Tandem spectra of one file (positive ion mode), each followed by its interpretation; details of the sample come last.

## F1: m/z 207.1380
TALL [30-100%]: 109.0667,149.0976 [C10H13O+ (C3H6O lost)],105.0724,174.1040,119.0861 [C9H11+ (C4H8O2 lost)],111.0811 [C7H11O+ (C6H8O lost)],156.0939
MEDIUM [10-30%]: 177.0910 [C11H13O2+ (C2H6 lost)],131.0882,121.1010 [C9H13+ (C4H6O2 lost)],151.0767 [C9H11O2+ (C4H8 lost)],159.0842,123.0810 [C8H11O+ (C5H8O lost)],135.0814 [C9H11O+ (C4H8O lost)],110.0737,171.1151,133.1001 [C10H13+ (C3H6O2 lost)],164.0857,189.1297,133.0664 [C9H9O+ (C4H10O lost)],145.1022 [C11H13+ (C2H6O2 lost)],165.1330
-> Best ion formula, uncertain: C13H19O2+. Confidence 0.84. It comes off at 4.3 min.
Ranked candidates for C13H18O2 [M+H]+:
CC1=CCC2(O1)C(C)=CC(=O)CC2(C)C 0.07
4-Oxo-b-ionone, CC(=O)C=CC1=C(C)C(=O)CCC1(C)C 0.04
CC1=CC2=CCC(C)(C)C2(O)CC(=O)C1 0.03
not listed 0.86

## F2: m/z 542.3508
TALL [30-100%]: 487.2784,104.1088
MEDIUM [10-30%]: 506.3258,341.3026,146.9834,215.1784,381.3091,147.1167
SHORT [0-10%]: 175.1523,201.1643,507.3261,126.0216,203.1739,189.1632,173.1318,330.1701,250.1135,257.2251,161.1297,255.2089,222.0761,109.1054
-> Best ion formula, uncertain: C29H52NO6S+. This scan alone may not settle the call. Some main peaks are unassigned, so the spectrum may be mixed. It comes off at 6.4 min.

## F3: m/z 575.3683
TALL [30-100%]: 504.3120,520.3068,502.2975,126.0238,253.1954 [C19H25+],377.2800,379.2975,505.3157,199.1487 [C15H19+],250.1095,255.2107 [C19H27+],213.1647 [C16H21+],395.2890 [C22H39N2O4+]
MEDIUM [10-30%]: 148.0041,159.1178 [C12H15+],266.1060 [C10H20NO5S+],521.3120,542.2846,503.3034,161.1316 [C12H17+],211.1485 [C16H19+],367.2999
-> Best ion formula, uncertain: C29H55N2O7S+. Confidence 0.59. It comes off at 4.5 min.
Ranked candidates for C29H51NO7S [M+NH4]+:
CC(CCCC(C)C1CCC2C3C(O)CC4CC(O)CCC4(C)C3CC(O)C12C)C(=O)NCCS(=O)(=O)O 0.40
not listed 0.60

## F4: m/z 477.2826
TALL [30-100%]: 283.2407 [C21H31+],135.1168 [C10H15+],187.1484 [C14H19+],147.1180 [C11H15+],163.1528
MEDIUM [10-30%]: 161.1292,201.1624 [C15H21+],126.0234,213.1606,110.0715,173.1348,149.1333 [C11H17+],175.1460,459.2706 [C27H39O6+ (H2O lost)],301.2542 [C21H33O+],189.1629 [C14H21+],284.2419,159.1153,145.1025 [C11H13+],119.0855 [C9H11+],133.1022 [C10H13+],175.1250
-> Best ion formula, uncertain: C27H41O7+. Confidence 0.83. It comes off at 4.1 min.

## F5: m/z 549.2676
TALL [30-100%]: 213.1233 [C13H18NaO+],373.2324 [C21H34NaO4+],199.0242 [C8H7O6+]
MEDIUM [10-30%]: 374.2341,549.2657 [C27H42NaO10+ precursor],214.1341
SHORT [0-10%]: 391.2438 [C21H36NaO5+],375.2426,253.0984,391.1998 [C18H31O9+],486.2622,279.2125 [C21H27+],235.1472,120.0859,96.0459,297.1700,313.1742,547.1771,333.2352,130.0667,197.1212,547.2805
-> Best ion formula, uncertain: C27H42NaO10+. This ion alone may not settle the call. Confidence 0.72. It comes off at 3.6 min.

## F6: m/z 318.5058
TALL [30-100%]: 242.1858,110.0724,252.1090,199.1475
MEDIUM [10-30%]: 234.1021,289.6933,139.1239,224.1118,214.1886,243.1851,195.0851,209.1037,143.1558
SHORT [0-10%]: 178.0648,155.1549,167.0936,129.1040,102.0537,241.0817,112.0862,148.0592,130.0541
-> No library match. Formula: undetermined. Small ions: 102.0537 C4H8NO2+. It comes off at 4.1 min.

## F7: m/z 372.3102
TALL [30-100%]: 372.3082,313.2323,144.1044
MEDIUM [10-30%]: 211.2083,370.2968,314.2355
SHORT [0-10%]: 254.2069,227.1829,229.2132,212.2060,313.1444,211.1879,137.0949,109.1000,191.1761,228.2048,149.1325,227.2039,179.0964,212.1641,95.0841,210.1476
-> The ion is C21H42NO4+. It comes off at 5.4 min.

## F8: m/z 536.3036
TALL [30-100%]: 126.0226 [C2H8NO3S+],199.1483 [C15H19+],504.3123,250.1093,159.1180 [C12H15+],213.1630 [C16H21+],379.2940,280.2631 [C18H34NO+],395.2920 [C27H39O2+],185.1337 [C14H17+],161.1326 [C12H17+],393.2772 [C27H37O2+],536.3033 [C29H46NO6S+ precursor],269.1918,175.1491 [C13H19+],145.1018 [C11H13+]
MEDIUM [10-30%]: 147.1170 [C11H15+],211.1481 [C16H19+],377.2840,157.1003 [C12H13+],262.2524 [C18H32N+],209.1327 [C16H17+]
-> Best ion formula, uncertain: C29H46NO6S+. This scan alone may not settle the call. Confidence 0.72. It comes off at 4.4 min.

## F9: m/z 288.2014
TALL [30-100%]: 175.1194 [C6H15N4O2+]
MEDIUM [10-30%]: 271.1777 [C12H23N4O3+ (NH3 lost)],288.2004 [C12H26N5O3+ precursor],116.0707 [C5H10NO2+],112.0857 [C5H10N3+],158.0932 [C6H12N3O2+],130.0955,229.1367,176.1195 [C10H14N3+],228.1390,129.1011,254.1615 [C11H20N5O2+ (CH6O lost)]
SHORT [0-10%]: 271.1335,225.1756,98.0609 [C5H8NO+],184.0799,173.1324,157.1109,270.1832,212.1202,110.0712 [C5H8N3+],141.1119
-> Best ion formula, uncertain: C12H26N5O3+. Likely class: Carboxylic acids and derivatives. This scan alone may not settle the call. Confidence 0.78. It comes off at 3.9 min.

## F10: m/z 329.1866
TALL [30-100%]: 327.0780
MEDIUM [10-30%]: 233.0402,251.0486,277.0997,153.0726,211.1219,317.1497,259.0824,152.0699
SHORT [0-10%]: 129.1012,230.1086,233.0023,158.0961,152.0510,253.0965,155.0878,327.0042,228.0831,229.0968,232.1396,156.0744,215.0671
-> Best ion formula, uncertain: C19H25N2O3+. This scan alone may not settle the call. Some main peaks are unassigned, so the spectrum may be mixed. It comes off at 3.8 min.

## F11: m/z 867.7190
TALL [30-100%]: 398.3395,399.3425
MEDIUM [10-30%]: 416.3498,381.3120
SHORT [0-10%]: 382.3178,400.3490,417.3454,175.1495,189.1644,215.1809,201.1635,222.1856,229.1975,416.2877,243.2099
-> C54H95N2O6+; most likely C27H47NO3 as [2M+H]+. No structure assigned. This ion alone may not settle the call. Confidence 0.73. It comes off at 5.9 min.

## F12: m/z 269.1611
TALL [30-100%]: 110.0725 [C5H8N3+]
MEDIUM [10-30%]: 223.1573 [C11H19N4O+ (CH2O2 lost)],178.1376,111.0739,195.1169
SHORT [0-10%]: 129.1043,156.0826 [C11H10N+],131.0869 [C10H11+],120.0827,207.0976,267.1541,150.0677,172.1109,185.0994,183.0694,95.0614 [C5H7N2+],221.1071,120.0639,130.1070,132.1037,121.0394 [C6H5N2O+],185.0728
-> Tentatively Histidinyl-Isoleucine, CCC(C)C(NC(=O)C(N)Cc1c[nH]cn1)C(=O)O or a related isomer (C12H20N4O3, [M+H]+). Likely class: Carboxylic acids and derivatives. This scan alone may not settle the call. Confidence 0.52. It comes off at 3.8 min.
Ranked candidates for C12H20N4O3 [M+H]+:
Histidinyl-Isoleucine, CCC(C)C(NC(=O)C(N)Cc1c[nH]cn1)C(=O)O 0.06
Histidinyl-Leucine, CC(C)CC(NC(=O)C(N)Cc1c[nH]cn1)C(=O)O 0.04
not listed 0.90

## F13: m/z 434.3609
TALL [30-100%]: 398.3387 [C27H44NO+ (2 H2O lost)],215.1806 [C16H23+],201.1615,381.3119,161.1320 [C12H17+],175.1476 [C13H19+],189.1640 [C14H21+],142.1230 [C8H16NO+],149.1340 [C11H17+],133.1044,187.1482 [C14H19+],147.1176 [C11H15+],159.1173 [C12H15+],163.1485 [C12H19+],107.0868 [C8H11+],135.1179 [C10H15+],205.1588 [C14H21O+],229.1958 [C17H25+],243.2122 [C18H27+],121.1017 [C9H13+],95.0877
MEDIUM [10-30%]: 177.1616
-> C27H48NO3+; most likely C27H47NO3 as [M+H]+. No structure assigned. Likely class: Steroids and steroid derivatives. Confidence 0.88. It comes off at 5.9 min.
Ranked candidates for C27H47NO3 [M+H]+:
CC(CCCC(C)C1CCC2C3C(O)CC4CC(O)CCC4(C)C3CCC12C)C(N)=O (in silico) 0.13
not listed 0.87

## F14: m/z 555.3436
TALL [30-100%]: 502.2964 [C29H44NO4S+ (2 H2O + NH3 lost)],126.0226 [C2H8NO3S+],377.2838,250.1123 [C10H20NO4S+],395.2908,209.1326,211.1495 [C16H19+],252.1843,251.1779,253.1959 [C19H25+],520.3085 [C29H46NO5S+ (H2O + NH3 lost)],159.1159 [C12H15+],503.3018,269.1899 [C19H25O+]
MEDIUM [10-30%]: 537.3288,394.3062,239.1749 [C13H23N2O2+],145.1013 [C11H13+],109.1038,241.1977,213.1666 [C13H25S+],412.3228
-> Best ion formula, uncertain: C29H51N2O6S+. This ion alone may not settle the call. Confidence 0.84. It comes off at 4.1 min.

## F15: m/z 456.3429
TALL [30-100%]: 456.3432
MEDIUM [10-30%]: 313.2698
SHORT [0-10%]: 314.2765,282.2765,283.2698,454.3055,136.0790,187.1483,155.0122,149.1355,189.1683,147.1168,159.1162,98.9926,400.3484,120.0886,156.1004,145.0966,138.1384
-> The ion is C27H47NNaO3+. This ion alone may not settle the call. It comes off at 5.9 min.

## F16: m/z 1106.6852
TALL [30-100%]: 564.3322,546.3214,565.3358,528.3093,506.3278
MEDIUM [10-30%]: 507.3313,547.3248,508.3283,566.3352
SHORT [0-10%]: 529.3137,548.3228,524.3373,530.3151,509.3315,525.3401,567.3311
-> Best ion formula, uncertain: C58H102N2NaO12S2+. The selected precursor is its M+1 isotope peak. It comes off at 4.8 min.

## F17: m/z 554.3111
TALL [30-100%]: 250.1101,126.0226 [C2H8NO3S+],377.2809 [C27H37O+],502.2939,211.1479 [C16H19+],253.1929 [C19H25+],520.3042,209.1331 [C16H17+],251.1795 [C19H23+],395.2901,213.1612,185.1355 [C11H21S+],379.2955,159.1174 [C12H15+],241.1950 [C18H25+],199.1479 [C15H19+],504.3108,197.1309 [C15H17+],145.1013 [C11H13+],171.1199 [C10H19S+]
MEDIUM [10-30%]: 161.1336 [C12H17+],269.1898 [C19H25O+]
-> Best ion formula, uncertain: C29H48NO7S+. Confidence 0.56. It comes off at 4.2 min.

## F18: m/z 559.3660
TALL [30-100%]: 506.3299,201.1655 [C15H21+],365.3181 [C27H41+],250.1111,255.2109 [C19H27+],381.3131 [C27H41O+],215.1808 [C16H23+],213.1617
MEDIUM [10-30%]: 126.0204,175.1487 [C13H19+],507.3268,147.1186 [C11H15+],199.1474 [C15H19+],253.1938 [C19H25+],135.1180 [C10H15+],161.1289,254.1995,504.3202,211.1497 [C16H19+],145.1032,159.1198,241.1938 [C18H25+]
-> Best ion formula, uncertain: C33H51O7+. This scan alone may not settle the call. Confidence 0.59. It comes off at 5.6 min.

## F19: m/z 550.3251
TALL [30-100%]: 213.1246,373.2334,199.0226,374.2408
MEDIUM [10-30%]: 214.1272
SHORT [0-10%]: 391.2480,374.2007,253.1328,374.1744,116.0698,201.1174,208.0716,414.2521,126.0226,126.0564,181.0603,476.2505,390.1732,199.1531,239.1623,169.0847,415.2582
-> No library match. Formula: undetermined. Small ions: 126.0564 C6H8NO2+, 116.0698 C5H10NO2+. It comes off at 3.6 min.

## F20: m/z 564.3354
TALL [30-100%]: 148.0058 [C4H6NO3S+],528.3101,529.3077
MEDIUM [10-30%]: 369.3487,215.1812,546.3096
SHORT [0-10%]: 530.3017,370.3533,406.1924,171.0647,144.0797,273.2630 [C17H37S+],259.2389,161.1320 [C12H17+],166.0714 [C5H12NO5+],402.2943,147.1188,166.0346 [C4H8NO6+],403.3205,203.1850 [C12H27S+],135.1176 [C10H15+],287.2557 [C17H35O3+]
-> C29H51NNaO6S+; most likely C29H51NO6S as [M+Na]+. No structure assigned. Likely class: Steroids and steroid derivatives. This scan alone may not settle the call. Confidence 0.92. It comes off at 6.7 min.
Ranked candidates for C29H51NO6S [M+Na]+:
3alpha,7alpha-dihydroxy-5beta-cholestan-26-oyl taurine, CC(CCCC(C)C1CCC2C3C(O)CC4CC(O)CCC4(C)C3CCC12C)C(=O)NCCS(=O)(=O)O 0.29
CC(CCCCCC(=O)NCCS(=O)(=O)O)C1CCC2C3CCC4CC(O)CCC4(C)C3CC(O)C12C (in silico) 0.03
not listed 0.68

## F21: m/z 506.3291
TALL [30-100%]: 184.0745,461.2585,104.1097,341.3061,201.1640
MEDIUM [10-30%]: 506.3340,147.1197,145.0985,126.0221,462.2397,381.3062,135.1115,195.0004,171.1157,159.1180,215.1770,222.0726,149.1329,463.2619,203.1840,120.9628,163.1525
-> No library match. Formula: undetermined. Small ions: 149.1329 C11H17+, 135.1115 C5H15N2O2+. It comes off at 6.3 min.

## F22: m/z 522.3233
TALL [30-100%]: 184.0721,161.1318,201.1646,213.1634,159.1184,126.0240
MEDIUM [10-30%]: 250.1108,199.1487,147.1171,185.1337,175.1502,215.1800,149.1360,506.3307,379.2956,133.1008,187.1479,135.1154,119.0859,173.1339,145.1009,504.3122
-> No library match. Formula: undetermined. Precursor loses H2O to 504.3122. Small ions: 147.1171 C11H15+, 119.0859 C9H11+. It comes off at 5.8 min.

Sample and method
Source given for the study: animalia
Acquired on: maXis
Preparation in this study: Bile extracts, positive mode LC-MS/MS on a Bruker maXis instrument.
Material: bile
Method: positive mode LC-MS/MS, maXis
Study: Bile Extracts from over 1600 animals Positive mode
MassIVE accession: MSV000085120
